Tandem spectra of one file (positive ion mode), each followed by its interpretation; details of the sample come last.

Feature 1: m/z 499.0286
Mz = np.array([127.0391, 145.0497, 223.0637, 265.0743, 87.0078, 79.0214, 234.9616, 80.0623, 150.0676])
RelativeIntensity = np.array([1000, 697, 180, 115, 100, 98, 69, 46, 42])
By mass alone: 145.0497 C6H9O4+, 127.0391 C6H7O3+, 87.0078 C3H3O3+. No formula scored well. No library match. RT = 6.8 min

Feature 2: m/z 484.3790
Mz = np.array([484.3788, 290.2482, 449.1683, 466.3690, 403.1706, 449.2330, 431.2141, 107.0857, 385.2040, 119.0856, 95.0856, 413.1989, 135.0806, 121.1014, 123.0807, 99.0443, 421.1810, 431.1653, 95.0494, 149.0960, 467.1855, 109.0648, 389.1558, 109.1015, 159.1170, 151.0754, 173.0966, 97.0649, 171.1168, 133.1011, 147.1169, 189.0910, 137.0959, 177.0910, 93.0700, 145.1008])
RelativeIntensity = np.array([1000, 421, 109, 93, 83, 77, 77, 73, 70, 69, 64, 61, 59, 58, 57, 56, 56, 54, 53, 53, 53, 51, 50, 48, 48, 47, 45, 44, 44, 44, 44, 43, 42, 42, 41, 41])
Tentative composition C31H50NO3+. RT = 6.7 min.
Fragment ions: m/z 93.0700 C7H9+ | m/z 95.0494 C6H7O+ | m/z 95.0856 C7H11+ | m/z 97.0649 C6H9O+ | m/z 99.0443 C5H7O2+ | m/z 107.0857 C8H11+ | m/z 109.0648 C7H9O+ | m/z 109.1015 C8H13+ | m/z 119.0856 C9H11+ | m/z 121.1014 C9H13+ | m/z 123.0807 C8H11O+ | m/z 133.1011 C10H13+ | m/z 135.0806 C9H11O+ | m/z 137.0959 C9H13O+ | m/z 145.1008 C11H13+ | m/z 147.1169 C11H15+ | m/z 149.0960 C10H13O+ | m/z 151.0754 C9H11O2+ | m/z 159.1170 C12H15+ | m/z 171.1168 C13H15+ | m/z 173.0966 C12H13O+ | m/z 177.0910 C11H13O2+ | m/z 189.0910 C12H13O2+ | m/z 290.2482 C19H32NO+ | m/z 466.3690 C31H48NO2+ | m/z 484.3788 precursor

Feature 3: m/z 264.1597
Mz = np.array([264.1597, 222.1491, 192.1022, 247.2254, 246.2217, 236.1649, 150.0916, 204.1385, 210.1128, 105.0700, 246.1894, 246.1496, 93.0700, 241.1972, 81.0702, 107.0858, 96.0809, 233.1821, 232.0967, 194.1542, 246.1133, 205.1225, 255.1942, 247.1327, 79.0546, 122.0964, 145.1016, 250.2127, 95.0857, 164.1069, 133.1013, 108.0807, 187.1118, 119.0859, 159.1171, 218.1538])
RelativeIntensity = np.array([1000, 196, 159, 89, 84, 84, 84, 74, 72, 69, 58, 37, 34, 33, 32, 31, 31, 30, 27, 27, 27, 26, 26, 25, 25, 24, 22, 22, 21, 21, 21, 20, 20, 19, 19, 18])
C15H22NO3+; most likely C15H21NO3 as [M+H]+. No structure assigned. RT = 6.6 min.
Fragment ions: m/z 79.0546 C6H7+ | m/z 81.0702 C6H9+ | m/z 93.0700 C7H9+ | m/z 95.0857 C7H11+ | m/z 96.0809 C6H10N+ | m/z 105.0700 C8H9+ | m/z 107.0858 C8H11+ | m/z 108.0807 C7H10N+ | m/z 119.0859 C9H11+ | m/z 122.0964 C8H12N+ | m/z 133.1013 C10H13+ | m/z 145.1016 C11H13+ | m/z 150.0916 C9H12NO+ | m/z 159.1171 C12H15+ | m/z 164.1069 C10H14NO+ | m/z 187.1118 C13H15O+ | m/z 192.1022 C11H14NO2+ | m/z 194.1542 C12H20NO+ | m/z 204.1385 C13H18NO+ | m/z 205.1225 C13H17O2+ | m/z 210.1128 C11H16NO3+ | m/z 218.1538 C14H20NO+ | m/z 222.1491 C13H20NO2+ | m/z 236.1649 C14H22NO2+ | m/z 246.1496 C15H20NO2+ | m/z 247.1327 C15H19O3+ | m/z 264.1597 precursor

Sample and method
Source given for the study: Ocean Environmental Samples
Mass spectrometer: Q Exactive
Method: Q Exactive LC-MS
Data set: 220420 PlumesBlooms EnvMetabOrbi
